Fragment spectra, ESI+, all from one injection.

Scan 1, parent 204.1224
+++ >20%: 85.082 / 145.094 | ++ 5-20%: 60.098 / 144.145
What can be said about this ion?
The ion is C9H18NO4+. This scan alone may not settle the call. Much of the strong signal is not assigned to this ion. Eluted at 2.3 min.

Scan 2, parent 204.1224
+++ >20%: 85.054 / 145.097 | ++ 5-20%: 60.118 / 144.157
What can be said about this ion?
The ion is C9H18NO4+. This scan alone may not settle the call. Much of the strong signal is not assigned to this ion. Eluted at 2.4 min.

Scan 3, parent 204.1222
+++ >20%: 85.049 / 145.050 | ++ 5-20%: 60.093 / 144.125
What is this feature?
The ion is C9H18NO4+. This scan alone may not settle the call. Eluted at 2.4 min.

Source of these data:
Sample origin: Homo sapiens
Mass spectrometer: LTQ Orbitrap Velos (Thermo Scientific)
Study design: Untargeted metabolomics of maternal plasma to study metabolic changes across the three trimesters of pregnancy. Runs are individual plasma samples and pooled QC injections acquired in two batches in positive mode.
Material: maternal plasma
Study: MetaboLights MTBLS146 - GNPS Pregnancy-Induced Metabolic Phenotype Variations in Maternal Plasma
